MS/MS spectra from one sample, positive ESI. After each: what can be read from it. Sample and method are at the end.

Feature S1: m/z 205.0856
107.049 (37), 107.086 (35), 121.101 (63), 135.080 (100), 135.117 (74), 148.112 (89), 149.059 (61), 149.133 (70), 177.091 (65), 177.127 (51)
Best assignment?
Composition C12H13O3+; not identified further. Elutes at 24.2 min.

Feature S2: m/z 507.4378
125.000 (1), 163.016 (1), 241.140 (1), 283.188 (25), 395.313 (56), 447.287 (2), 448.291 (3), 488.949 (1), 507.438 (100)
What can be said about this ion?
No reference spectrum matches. Ranked ion formulas (unconfirmed): C30H60NaO4+ 0.13. Elutes at 24.9 min.

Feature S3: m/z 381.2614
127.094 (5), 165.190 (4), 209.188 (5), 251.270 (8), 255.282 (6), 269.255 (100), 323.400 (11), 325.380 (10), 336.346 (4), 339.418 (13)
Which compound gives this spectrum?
Best ion formula, uncertain: C20H38NaO5+. This scan alone may not settle the call. Some main peaks are unassigned, so the spectrum may be mixed. Elutes at 25.4 min.

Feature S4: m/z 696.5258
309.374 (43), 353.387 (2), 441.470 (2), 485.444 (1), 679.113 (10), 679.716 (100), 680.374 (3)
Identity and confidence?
Best ion formula, uncertain: C36H74NO11+. This scan alone may not settle the call. Some main peaks are unassigned, so the spectrum may be mixed. Elutes at 25.4 min.

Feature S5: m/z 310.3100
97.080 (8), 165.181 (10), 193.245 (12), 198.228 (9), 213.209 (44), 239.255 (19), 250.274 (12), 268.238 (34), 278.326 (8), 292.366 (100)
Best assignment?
Best ion formula, uncertain: C20H40NO+. Elutes at 25.6 min.

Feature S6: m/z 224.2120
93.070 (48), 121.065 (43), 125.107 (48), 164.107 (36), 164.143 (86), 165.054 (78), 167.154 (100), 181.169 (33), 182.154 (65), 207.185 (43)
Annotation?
Likely formula C13H25N3 ([M+H]+, ion C13H26N3+). This scan alone may not settle the call. (p = 0.81). Elutes at 26.8 min.
Assigned peaks: 93.070 C7H9+; 125.107 C7H13N2+ (loss of C6H13N); 164.143 C11H18N+ (loss of C2H8N2); 167.154 C10H19N2+ (loss of C3H7N); 181.169 C11H21N2+ (loss of C2H5N); 207.185 C13H23N2+ (loss of NH3)

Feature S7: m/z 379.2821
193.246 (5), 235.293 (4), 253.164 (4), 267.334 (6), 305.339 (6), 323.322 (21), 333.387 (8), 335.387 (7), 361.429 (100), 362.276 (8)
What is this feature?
Composition C21H40NaO4+; not identified further. Another ion of the same compound would help confirm this. Some main peaks are unassigned, so the spectrum may be mixed. Elutes at 27.0 min.

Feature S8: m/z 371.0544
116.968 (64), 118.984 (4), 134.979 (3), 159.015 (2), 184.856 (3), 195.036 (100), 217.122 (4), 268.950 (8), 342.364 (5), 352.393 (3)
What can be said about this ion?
Likely metal adduct ion. (p = 0.78). Elutes at 27.1 min.

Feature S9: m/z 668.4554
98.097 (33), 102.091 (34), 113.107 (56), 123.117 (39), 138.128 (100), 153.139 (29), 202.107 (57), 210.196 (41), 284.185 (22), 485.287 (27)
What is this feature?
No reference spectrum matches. No confident formula. By mass alone: 153.139 C9H17N2+, 138.128 C9H16N+, 123.117 C9H15+, 113.107 C6H13N2+, 98.097 C6H12N+. Elutes at 28.1 min.

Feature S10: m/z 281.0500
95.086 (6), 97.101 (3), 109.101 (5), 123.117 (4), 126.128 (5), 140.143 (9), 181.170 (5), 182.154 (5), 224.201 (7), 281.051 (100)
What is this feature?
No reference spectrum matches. No confident formula. By mass alone: 95.086 C7H11+. Elutes at 29.1 min.

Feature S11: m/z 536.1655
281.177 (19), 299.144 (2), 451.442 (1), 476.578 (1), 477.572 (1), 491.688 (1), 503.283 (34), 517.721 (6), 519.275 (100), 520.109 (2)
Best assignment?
Likely siloxane background ion. This scan alone may not settle the call. (p = 0.93). Elutes at 29.2 min.

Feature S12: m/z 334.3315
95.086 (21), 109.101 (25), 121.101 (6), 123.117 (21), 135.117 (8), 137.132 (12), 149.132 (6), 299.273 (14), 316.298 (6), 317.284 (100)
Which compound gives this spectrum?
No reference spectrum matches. No confident formula. By mass alone: 123.117 C9H15+, 121.101 C9H13+, 109.101 C8H13+, 95.086 C7H11+. Elutes at 30.1 min.

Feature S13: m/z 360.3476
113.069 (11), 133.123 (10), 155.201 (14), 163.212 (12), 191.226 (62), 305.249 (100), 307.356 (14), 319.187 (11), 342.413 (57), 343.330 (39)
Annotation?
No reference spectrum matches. No confident formula. By mass alone: 133.123 C7H17O2+. Elutes at 30.6 min.

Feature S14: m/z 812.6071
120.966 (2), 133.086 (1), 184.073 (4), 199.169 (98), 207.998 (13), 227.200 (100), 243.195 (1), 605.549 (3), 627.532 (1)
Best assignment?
Likely CCCCCCCCCCCC(=O)OCCOCCOCCOCCOCCOCCOCCOCCOCCOCCOC(=O)CCCCCCCCC or a close isomer (C42H82O13, [M+NH4]+). (p = 0.76). Elutes at 30.9 min.
Assigned peaks: 199.169 C12H23O2+; 227.200 C14H27O2+

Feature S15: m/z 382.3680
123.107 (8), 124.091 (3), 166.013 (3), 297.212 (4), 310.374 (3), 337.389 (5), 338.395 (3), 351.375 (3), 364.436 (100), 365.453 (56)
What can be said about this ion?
Best ion formula, uncertain: C24H48NO2+. Some main peaks are unassigned, so the spectrum may be mixed. Elutes at 31.3 min.

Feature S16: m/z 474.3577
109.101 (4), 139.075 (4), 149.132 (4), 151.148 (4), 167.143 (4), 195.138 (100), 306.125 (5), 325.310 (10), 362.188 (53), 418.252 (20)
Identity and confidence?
Best ion formula, uncertain: C29H48NO4+. (p = 0.66). Elutes at 31.3 min.
Assigned peaks: 109.101 C8H13+; 139.075 C8H11O2+; 149.132 C11H17+; 151.148 C11H19+; 195.138 C12H19O2+; 325.310 C21H41O2+

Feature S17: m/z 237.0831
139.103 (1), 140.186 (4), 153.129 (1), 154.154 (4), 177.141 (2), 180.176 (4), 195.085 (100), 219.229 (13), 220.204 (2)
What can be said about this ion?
Likely calcium adduct ion: CaC8H21O3S+. This scan alone may not settle the call. (p = 0.91). Elutes at 31.7 min.

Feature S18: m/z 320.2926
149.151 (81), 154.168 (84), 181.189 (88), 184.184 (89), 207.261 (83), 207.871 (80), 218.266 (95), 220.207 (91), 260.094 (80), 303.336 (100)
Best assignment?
Best ion formula, uncertain: C21H38NO+. This scan alone may not settle the call. Some main peaks are unassigned, so the spectrum may be mixed. Elutes at 32.3 min.

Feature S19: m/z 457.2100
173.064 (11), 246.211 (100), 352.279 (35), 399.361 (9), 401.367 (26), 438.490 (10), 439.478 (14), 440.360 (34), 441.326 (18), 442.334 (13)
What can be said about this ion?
Best ion formula, uncertain: C29H25N6+. This scan alone may not settle the call. Some main peaks are unassigned, so the spectrum may be mixed. Elutes at 32.7 min.

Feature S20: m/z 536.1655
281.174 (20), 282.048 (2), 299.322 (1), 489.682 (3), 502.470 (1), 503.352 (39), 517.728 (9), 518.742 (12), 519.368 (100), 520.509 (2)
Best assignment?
Likely siloxane background ion. This scan alone may not settle the call. (p = 0.93). Elutes at 33.7 min.

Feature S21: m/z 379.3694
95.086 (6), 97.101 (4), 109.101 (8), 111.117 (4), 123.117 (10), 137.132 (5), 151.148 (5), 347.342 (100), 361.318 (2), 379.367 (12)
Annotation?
Best ion formula, uncertain: C24H47N2O+. (p = 0.66). Elutes at 34.3 min.
Assigned peaks: 95.086 C7H11+; 97.101 C7H13+; 109.101 C8H13+; 111.117 C8H15+; 123.117 C9H15+; 137.132 C10H17+; 151.148 C11H19+; 347.342 C23H43N2+ (loss of CH4O); 379.367 C24H47N2O+ (precursor)

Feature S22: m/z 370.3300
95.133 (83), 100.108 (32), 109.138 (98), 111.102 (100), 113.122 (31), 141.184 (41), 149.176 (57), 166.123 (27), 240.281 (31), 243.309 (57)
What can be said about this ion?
Composition C22H44NO3+; not identified further. This scan alone may not settle the call. Some main peaks are unassigned, so the spectrum may be mixed. Elutes at 34.9 min.

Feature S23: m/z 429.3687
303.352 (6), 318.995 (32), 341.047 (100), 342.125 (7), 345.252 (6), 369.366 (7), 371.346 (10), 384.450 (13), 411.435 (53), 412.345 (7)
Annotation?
Composition C27H50NaO2+; not identified further. Another ion of the same compound would help confirm this. Some main peaks are unassigned, so the spectrum may be mixed. Elutes at 35.2 min.

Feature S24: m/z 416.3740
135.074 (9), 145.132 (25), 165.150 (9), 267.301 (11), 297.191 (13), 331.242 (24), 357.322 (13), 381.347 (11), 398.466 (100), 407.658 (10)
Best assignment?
Best ion formula, uncertain: C24H50NO4+. This scan alone may not settle the call. Elutes at 35.3 min.

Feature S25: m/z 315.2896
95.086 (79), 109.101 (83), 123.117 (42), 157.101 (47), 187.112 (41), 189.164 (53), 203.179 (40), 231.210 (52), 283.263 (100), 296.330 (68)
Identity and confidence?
Likely formula C19H38O3 ([M+H]+, ion C19H39O3+). (p = 0.89). Elutes at 35.9 min.
Assigned peaks: 95.086 C7H11+; 109.101 C8H13+; 123.117 C9H15+; 231.210 C17H27+ (loss of C2H12O3); 283.263 C18H35O2+ (loss of CH4O)
Chance of each structure for C19H38O3 [M+H]+: 2-methoxyethyl hexadecanoate, CCCCCCCCCCCCCCCC(=O)OCCOC 0.35; not listed 0.65

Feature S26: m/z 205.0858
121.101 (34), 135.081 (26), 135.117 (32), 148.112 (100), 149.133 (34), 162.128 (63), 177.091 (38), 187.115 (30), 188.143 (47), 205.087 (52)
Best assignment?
Best ion formula, uncertain: C12H13O3+. This scan alone may not settle the call. Elutes at 36.7 min.

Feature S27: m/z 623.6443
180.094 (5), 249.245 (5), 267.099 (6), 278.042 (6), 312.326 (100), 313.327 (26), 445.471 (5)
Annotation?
The ion at 312.326 would be the monomer if this is a proton-bound dimer. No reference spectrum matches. Ranked ion formulas (unconfirmed): C40H83N2O2+ 0.09. Elutes at 36.8 min.

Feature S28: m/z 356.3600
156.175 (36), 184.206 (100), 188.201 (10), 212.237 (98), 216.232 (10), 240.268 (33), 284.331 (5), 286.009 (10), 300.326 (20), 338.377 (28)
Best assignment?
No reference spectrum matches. Ranked ion formulas (unconfirmed): C21H46N3O+ 0.09. By mass alone: 156.175 C10H22N+. Elutes at 36.9 min.

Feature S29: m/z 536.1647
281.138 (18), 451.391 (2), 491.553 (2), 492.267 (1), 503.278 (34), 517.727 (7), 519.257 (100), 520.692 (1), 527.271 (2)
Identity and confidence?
Likely siloxane background ion. This scan alone may not settle the call. (p = 0.93). Elutes at 37.4 min.

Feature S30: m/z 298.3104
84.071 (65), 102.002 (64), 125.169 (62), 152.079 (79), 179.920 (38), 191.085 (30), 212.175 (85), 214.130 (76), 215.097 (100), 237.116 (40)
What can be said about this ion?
Composition C19H40NO+; not identified further. Elutes at 37.6 min.

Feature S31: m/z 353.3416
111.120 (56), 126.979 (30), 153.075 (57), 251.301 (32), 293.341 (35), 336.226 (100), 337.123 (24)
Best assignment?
Best ion formula, uncertain: C23H45O2+. This scan alone may not settle the call. Some main peaks are unassigned, so the spectrum may be mixed. Elutes at 38.3 min.

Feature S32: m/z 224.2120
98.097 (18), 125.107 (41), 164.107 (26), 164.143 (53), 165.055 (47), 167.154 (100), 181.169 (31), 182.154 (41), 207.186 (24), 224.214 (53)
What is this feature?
Likely formula C13H25N3 ([M+H]+, ion C13H26N3+). This scan alone may not settle the call. (p = 0.81). Elutes at 38.5 min.
Assigned peaks: 98.097 C6H12N+; 125.107 C7H13N2+ (loss of C6H13N); 164.143 C11H18N+ (loss of C2H8N2); 167.154 C10H19N2+ (loss of C3H7N); 181.169 C11H21N2+ (loss of C2H5N); 207.186 C13H23N2+ (loss of NH3); 224.214 C13H26N3+ (precursor)

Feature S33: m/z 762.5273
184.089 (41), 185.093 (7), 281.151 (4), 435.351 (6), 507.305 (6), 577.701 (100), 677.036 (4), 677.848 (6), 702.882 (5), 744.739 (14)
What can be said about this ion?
Best ion formula, uncertain: C40H77NO10P+. This scan alone may not settle the call. Some main peaks are unassigned, so the spectrum may be mixed. Elutes at 39.3 min.

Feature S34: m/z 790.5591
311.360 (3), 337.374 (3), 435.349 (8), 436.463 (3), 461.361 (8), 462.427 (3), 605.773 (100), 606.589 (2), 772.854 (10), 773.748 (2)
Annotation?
Composition C42H81NO10P+; not identified further. This scan alone may not settle the call. Some main peaks are unassigned, so the spectrum may be mixed. Elutes at 39.3 min.

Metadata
Organism: Homo sapiens
Acquired on: LTQ Orbitrap Velos
Sample metadata: time: 0 h; material: primary human airway epithelial cells; treatment: icMERS-CoV infection; method: lipidomics LC-MS/MS positive mode, HSS T3 column, LTQ Orbitrap Velos
Study: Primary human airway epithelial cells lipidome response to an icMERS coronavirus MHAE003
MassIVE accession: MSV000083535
